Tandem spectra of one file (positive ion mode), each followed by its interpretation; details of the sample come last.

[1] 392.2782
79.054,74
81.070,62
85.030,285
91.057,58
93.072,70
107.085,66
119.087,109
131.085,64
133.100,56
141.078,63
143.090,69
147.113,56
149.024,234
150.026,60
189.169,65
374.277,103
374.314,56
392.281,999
Ion C23H38NO4+, likely [M+H]+ of C23H37NO4; structure open. Confidence 0.76. RT 6.0 min.
Peak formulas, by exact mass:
79.054 C6H7+
81.070 C6H9+
85.030 C4H5O2+
107.085 C8H11+
119.087 C9H11+
131.085 C10H11+
149.024 C8H5O3+
392.281 precursor

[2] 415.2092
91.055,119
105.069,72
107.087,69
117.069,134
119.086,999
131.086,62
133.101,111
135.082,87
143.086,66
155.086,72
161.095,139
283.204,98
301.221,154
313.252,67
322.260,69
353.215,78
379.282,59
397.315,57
Ion formula probably C22H32NaO6+. This ion alone may not settle the call. Confidence 0.87. RT 6.0 min.
Peak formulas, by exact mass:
91.055 C7H7+
107.087 C8H11+
119.086 C9H11+
131.086 C10H11+
135.082 C9H11O+
143.086 C11H11+
155.086 C12H11+
161.095 C9H14NaO+
283.204 C18H28NaO+ loss of C4H4O5

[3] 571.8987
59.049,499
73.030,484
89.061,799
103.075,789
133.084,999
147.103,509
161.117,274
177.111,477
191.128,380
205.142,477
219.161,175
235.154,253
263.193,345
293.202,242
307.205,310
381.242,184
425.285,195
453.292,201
Low-mass fragments fit 89.061 C4H9O2+, 73.030 C3H5O2+, 59.049 C3H7O+. Often a marker: 89.061 (polyethylene glycol unit); isomers are possible. RT 6.0 min.

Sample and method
Species: Homo sapiens
Instrument: Q-Tof Premier
Study design: Serum metabolomics of human samples analysed by LC-MS on a Q-Tof Premier.
Run details: material: serum; method: Q-Tof Premier
Title: serum metabolomics
